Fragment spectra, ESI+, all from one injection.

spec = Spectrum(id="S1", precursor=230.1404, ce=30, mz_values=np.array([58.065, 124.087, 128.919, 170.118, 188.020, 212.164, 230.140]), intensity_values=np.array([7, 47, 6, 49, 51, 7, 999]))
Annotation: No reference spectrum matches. No confident formula. Losses from the precursor: C2H4O2 to 170.118. Small ions: 170.118 C9H16NO2+, 124.087 C6H10N3+, 58.065 C3H8N+. Observed at 1.5 min.

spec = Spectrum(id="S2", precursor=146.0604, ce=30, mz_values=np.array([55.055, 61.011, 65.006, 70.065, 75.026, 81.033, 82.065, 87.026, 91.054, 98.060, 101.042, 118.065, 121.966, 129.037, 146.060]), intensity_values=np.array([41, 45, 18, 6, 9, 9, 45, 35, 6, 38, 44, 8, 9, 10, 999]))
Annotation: Tentative composition C9H8NO+. The spectrum may be mixed. Observed at 1.5 min.

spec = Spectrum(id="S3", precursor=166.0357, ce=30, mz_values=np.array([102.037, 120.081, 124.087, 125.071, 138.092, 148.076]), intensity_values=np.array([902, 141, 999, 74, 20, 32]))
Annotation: Tentative composition C5H12NOS2+. The spectrum may be mixed. Observed at 1.5 min.

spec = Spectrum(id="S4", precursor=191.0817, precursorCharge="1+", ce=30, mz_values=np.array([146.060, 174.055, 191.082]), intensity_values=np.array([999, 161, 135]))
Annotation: The ion is C10H11N2O2+. Likely class: Indoles and derivatives. (p = 1.00). Observed at 1.6 min.
Fragment ions: 191.082 precursor; 174.055 C10H8NO2+; 146.060 C9H8NO+

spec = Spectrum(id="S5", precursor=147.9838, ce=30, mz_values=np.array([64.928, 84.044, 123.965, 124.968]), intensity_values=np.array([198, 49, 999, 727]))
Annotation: Likely inorganic or metal-containing ion. (p = 0.80). Observed at 1.6 min.

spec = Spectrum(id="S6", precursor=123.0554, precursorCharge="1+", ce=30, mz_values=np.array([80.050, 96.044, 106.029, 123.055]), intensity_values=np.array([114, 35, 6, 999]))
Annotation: [M+H]+ of C6H6N2O; probably Nicotinamide, NC(=O)c1cccnc1 or a near isomer. Likely class: Pyridines and derivatives. (p = 0.71). Observed at 1.5 min.
Structure candidates for C6H6N2O [M+H]+, most likely first: Nicotinamide, NC(=O)c1cccnc1 (44%); something else (56%)
Fragment ions: 123.055 precursor; 106.029 C6H4NO+; 96.044 C5H6NO+; 80.050 C5H6N+

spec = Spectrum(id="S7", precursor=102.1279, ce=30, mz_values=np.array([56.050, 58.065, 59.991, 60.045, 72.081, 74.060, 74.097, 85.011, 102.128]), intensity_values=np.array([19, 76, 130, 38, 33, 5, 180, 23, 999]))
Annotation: Likely formula C6H15N ([M+H]+, ion C6H16N+). Likely class: Organonitrogen compounds. (p = 0.87) The spectrum may be mixed. Observed at 1.6 min.
Structure candidates for C6H15N [M+H]+, most likely first: Triethylamine, CCN(CC)CC (43%); something else (57%)
Fragment ions: 102.128 precursor; 74.097 C4H12N+; 72.081 C4H10N+; 58.065 C3H8N+

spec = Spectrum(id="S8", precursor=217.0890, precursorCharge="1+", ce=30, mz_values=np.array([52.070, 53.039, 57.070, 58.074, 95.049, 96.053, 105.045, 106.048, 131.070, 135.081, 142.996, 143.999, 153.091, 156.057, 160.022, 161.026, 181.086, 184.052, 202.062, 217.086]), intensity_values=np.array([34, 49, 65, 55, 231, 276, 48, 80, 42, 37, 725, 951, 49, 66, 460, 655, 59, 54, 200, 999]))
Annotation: Probably not a sample metabolite as such: magnesium adduct ion, MgC4H16N3O4Na+. (p = 0.55). Observed at 1.6 min.

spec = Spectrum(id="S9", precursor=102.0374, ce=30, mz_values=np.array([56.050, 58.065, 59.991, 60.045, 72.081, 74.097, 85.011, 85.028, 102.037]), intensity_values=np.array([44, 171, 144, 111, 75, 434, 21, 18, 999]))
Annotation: Likely formula C4H7NS ([M+H]+, ion C4H8NS+). The spectrum may be mixed. Observed at 1.5 min.

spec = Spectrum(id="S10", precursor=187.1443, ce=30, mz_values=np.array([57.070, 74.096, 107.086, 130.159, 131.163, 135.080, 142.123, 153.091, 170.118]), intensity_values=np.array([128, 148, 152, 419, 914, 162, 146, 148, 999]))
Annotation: Tentative composition C9H19N2O2+. The spectrum may be mixed. Observed at 1.6 min.

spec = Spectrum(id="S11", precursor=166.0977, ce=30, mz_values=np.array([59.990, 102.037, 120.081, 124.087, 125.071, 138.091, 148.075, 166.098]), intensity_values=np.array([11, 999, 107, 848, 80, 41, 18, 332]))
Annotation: Likely formula C8H11N3O ([M+H]+, ion C8H12N3O+). The spectrum may be mixed. Observed at 1.6 min.

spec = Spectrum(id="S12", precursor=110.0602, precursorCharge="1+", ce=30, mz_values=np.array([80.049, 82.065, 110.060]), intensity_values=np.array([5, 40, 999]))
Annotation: Tentative composition C6H8NO+. (p = 0.78). Observed at 1.5 min.
Structure candidates for C6H7NO [M+H]+, most likely first: Cn1cccc1C=O (21%); something else (79%)
Fragment ions: 110.060 precursor; 82.065 C5H8N+; 80.049 C5H6N+

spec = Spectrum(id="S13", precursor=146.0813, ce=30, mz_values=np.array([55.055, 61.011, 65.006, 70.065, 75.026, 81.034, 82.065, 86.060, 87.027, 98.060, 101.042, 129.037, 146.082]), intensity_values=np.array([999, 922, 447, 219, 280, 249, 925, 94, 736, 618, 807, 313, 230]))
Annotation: [M+H]+ of C6H11NO3; a weak lead is N-Isobutyrylglycine, CC(C)C(=O)NCC(=O)O or something close to it. The spectrum may be mixed. Observed at 1.5 min.

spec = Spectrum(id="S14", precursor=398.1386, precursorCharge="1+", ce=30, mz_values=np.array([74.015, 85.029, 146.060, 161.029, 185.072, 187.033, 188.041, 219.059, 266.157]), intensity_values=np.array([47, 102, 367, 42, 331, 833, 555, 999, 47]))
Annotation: Likely formula C17H20N2O6S ([M+NH4]+, ion C17H24N3O6S+). (p = 0.81). Observed at 1.5 min.
Fragment ions: 266.157 C15H24NOS+; 219.059 C11H11N2OS+; 188.041 C10H8N2S+•; 187.033 C10H7N2S+; 185.072 C11H9N2O+; 146.060 C9H8NO+; 85.029 C4H5O2+

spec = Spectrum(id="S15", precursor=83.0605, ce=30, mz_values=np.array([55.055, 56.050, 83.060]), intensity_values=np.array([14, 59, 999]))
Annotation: Likely formula C4H6N2 ([M+H]+, ion C4H7N2+). A better scan would help confirm this. (p = 0.86). Observed at 1.6 min.
Structure candidates for C4H6N2 [M+H]+, most likely first: Fomepizole, Cc1cn[nH]c1 (31%); 1-Methylimidazole, Cn1ccnc1 (11%); 2-Methylimidazole, Cc1ncc[nH]1 (6%); something else (52%)
Fragment ions: 83.060 precursor; 56.050 C3H6N+

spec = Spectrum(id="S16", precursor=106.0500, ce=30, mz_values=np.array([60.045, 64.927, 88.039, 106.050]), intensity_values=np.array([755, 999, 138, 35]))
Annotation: Likely formula C3H7NO3 ([M+H]+, ion C3H8NO3+). Much of the strong signal is not assigned to this ion. Observed at 1.6 min.

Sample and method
Sample origin: Arabidopsis thaliana
Instrument: Thermo Q Exactive HF hybrid Orbitrap
Sample metadata: method: HILIC amide, positive mode; material: plant tissue
Title: Arabidopsis Nit1 knockout metabolomics
Repository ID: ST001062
